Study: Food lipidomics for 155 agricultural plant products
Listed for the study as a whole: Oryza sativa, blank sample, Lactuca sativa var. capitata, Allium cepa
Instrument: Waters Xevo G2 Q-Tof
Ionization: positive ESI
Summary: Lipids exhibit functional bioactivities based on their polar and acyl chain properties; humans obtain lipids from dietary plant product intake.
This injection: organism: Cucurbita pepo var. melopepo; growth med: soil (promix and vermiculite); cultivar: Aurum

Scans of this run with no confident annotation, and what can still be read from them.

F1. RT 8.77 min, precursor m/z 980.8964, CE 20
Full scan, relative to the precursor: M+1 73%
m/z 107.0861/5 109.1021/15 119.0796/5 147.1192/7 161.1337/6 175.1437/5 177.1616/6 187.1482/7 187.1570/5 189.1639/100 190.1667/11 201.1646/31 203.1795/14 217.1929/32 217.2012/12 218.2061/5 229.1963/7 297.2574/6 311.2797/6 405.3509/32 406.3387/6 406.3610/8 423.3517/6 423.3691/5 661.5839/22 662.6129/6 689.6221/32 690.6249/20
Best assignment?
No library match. Formula: undetermined. By mass alone: 109.1021 C8H13+, 107.0861 C8H11+.

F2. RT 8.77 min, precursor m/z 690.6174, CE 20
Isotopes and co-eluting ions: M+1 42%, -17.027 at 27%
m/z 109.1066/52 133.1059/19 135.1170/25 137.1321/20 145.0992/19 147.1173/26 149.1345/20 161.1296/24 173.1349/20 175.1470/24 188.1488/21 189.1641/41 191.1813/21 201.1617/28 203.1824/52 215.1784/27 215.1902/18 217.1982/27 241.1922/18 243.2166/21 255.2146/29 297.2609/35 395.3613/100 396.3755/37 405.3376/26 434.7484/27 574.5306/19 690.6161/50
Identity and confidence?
Ion formula probably C47H80NO2+. Much of the strong signal is not assigned to this ion.

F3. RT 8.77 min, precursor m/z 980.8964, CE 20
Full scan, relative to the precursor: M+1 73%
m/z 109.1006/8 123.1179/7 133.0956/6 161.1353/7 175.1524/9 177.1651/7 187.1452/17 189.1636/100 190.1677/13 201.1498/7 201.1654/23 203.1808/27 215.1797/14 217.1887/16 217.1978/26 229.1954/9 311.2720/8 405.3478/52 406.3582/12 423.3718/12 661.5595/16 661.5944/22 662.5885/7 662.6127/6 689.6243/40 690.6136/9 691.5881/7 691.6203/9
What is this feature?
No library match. Formula: undetermined. By mass alone: 133.0956 C5H13N2O2+, 123.1179 C9H15+.

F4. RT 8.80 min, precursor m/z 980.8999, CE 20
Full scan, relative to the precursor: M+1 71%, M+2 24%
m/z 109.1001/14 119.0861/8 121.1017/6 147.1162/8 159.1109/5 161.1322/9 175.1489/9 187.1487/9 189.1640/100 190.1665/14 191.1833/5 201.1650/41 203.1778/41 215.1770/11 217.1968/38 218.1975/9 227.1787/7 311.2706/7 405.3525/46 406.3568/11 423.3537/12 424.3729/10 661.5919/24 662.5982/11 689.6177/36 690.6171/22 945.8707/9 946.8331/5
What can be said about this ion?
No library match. Formula: undetermined. By mass alone: 119.0861 C9H11+.

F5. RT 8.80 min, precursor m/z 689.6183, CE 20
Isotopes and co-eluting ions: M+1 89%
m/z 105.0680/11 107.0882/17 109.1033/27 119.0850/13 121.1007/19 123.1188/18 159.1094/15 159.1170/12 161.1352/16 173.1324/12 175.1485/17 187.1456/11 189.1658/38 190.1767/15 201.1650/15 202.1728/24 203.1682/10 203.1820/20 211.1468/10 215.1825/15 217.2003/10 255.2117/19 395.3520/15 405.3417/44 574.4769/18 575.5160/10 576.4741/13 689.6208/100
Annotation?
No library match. Formula: undetermined.

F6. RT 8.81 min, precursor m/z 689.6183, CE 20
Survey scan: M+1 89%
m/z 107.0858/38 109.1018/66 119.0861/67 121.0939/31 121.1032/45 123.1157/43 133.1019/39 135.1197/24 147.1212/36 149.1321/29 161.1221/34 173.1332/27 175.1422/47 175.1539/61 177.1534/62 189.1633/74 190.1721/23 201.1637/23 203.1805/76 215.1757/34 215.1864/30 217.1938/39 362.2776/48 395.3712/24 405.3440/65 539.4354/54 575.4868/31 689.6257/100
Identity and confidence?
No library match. Formula: undetermined. By mass alone: 119.0861 C9H11+, 109.1018 C8H13+.

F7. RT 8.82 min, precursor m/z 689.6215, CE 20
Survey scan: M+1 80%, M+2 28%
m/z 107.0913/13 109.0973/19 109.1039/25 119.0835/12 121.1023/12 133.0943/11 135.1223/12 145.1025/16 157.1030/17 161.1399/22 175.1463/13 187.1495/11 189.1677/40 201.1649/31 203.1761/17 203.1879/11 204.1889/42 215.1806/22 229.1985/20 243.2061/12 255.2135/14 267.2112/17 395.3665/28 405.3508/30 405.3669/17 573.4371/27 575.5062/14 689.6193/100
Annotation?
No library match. Formula: undetermined. By mass alone: 161.1399 C6H17N4O+.

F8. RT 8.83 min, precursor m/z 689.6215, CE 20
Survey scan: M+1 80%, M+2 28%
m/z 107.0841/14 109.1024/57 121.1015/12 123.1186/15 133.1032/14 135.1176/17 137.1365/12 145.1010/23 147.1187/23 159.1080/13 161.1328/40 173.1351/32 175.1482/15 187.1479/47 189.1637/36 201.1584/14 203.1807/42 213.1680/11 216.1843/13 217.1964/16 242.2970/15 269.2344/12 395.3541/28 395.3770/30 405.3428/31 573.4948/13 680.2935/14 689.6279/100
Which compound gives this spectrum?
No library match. Formula: undetermined. By mass alone: 135.1176 C10H15+, 123.1186 C9H15+, 109.1024 C8H13+.

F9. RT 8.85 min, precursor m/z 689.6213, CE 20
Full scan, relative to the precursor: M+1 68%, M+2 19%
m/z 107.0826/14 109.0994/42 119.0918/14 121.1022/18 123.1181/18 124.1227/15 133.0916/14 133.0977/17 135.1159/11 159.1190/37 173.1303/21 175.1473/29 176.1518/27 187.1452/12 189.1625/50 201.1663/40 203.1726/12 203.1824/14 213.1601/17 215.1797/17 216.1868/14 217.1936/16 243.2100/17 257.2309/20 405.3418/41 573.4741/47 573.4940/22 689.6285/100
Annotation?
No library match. Formula: undetermined. By mass alone: 123.1181 C9H15+.

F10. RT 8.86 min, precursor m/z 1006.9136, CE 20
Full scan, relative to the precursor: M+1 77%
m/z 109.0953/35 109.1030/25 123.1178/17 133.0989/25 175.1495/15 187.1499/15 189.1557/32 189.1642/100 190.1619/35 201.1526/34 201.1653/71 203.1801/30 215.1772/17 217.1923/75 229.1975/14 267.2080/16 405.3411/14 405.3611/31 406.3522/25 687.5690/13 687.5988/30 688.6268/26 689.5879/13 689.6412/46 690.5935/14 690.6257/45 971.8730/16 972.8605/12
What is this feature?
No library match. Formula: undetermined. Neutral losses: H2O + NH3 to 971.8730. By mass alone: 123.1178 C9H15+, 109.1030 C8H13+.

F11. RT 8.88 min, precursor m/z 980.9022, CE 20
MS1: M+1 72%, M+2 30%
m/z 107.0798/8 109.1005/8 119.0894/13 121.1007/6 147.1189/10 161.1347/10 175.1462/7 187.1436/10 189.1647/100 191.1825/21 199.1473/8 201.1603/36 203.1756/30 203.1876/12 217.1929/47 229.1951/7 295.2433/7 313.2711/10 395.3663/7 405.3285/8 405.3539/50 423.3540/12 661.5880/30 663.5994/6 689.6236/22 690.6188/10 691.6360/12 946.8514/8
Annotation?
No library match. Formula: undetermined. By mass alone: 107.0798 C3H11N2O2+.

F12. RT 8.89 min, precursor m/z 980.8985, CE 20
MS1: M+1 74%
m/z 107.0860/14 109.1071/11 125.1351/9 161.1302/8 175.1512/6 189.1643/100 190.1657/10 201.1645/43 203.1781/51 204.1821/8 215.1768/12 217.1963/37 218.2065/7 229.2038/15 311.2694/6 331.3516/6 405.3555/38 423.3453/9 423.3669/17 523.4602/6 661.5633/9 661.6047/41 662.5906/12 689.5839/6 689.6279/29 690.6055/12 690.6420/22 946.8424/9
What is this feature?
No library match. Formula: undetermined. By mass alone: 107.0860 C8H11+.

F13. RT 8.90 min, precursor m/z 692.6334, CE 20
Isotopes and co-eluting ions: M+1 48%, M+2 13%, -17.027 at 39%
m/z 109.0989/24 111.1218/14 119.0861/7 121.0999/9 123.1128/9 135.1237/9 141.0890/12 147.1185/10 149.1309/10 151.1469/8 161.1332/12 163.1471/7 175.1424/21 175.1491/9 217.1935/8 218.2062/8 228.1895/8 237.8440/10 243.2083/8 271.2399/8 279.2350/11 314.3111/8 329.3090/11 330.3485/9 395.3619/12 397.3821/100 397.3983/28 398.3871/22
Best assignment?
Likely SE 29:1/18:3, CCC=CCC=CCC=CCCCCCCCC(=O)OC1CCC2(C)C(=CCC3C2CCC2(C)C(C(C)CCC(CC)C(C)C)CCC32)C1 or a close isomer (C47H78O2, [M+NH4]+).

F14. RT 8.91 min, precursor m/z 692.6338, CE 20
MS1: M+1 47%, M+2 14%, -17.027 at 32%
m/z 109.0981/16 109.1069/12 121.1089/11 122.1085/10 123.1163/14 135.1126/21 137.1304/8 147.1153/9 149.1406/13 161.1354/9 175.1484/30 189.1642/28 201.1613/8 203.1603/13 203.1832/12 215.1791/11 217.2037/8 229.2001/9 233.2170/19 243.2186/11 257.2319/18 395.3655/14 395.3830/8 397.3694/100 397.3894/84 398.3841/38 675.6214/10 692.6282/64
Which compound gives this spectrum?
Ion formula probably C47H82NO2+. Likely class: Steroids and steroid derivatives. Confidence 0.85.
Annotated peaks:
  m/z 692.6282 C47H82NO2+ precursor
  m/z 395.3655 C29H47+
  m/z 215.1791 C16H23+
  m/z 189.1642 C14H21+
  m/z 175.1484 C13H19+
  m/z 147.1153 C11H15+
  m/z 123.1163 C9H15+

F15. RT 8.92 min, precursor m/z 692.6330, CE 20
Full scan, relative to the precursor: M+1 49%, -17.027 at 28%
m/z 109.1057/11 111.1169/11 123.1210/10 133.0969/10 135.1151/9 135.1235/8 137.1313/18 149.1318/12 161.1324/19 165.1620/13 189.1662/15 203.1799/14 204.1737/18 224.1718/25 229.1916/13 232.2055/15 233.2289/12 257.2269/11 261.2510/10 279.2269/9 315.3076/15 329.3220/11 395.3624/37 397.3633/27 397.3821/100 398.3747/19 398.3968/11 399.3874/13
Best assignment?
Likely formula C47H78O2 ([M+NH4]+, ion C47H82NO2+). Likely class: Steroids and steroid derivatives. Confidence 0.90.
Annotated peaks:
  m/z 398.3968 C25H52NO2+
  m/z 398.3747 C28H48N+
  m/z 397.3821 C29H49+
  m/z 329.3220 C24H41+
  m/z 315.3076 C23H39+
  m/z 257.2269 C19H29+
  m/z 233.2289 C17H29+
  m/z 232.2055 C16H26N+
  m/z 204.1737 C14H22N+
  m/z 203.1799 C15H23+
  m/z 165.1620 C12H21+
  m/z 161.1324 C12H17+
  m/z 149.1318 C11H17+
  m/z 137.1313 C10H17+
  m/z 135.1151 C10H15+
  m/z 111.1169 C8H15+
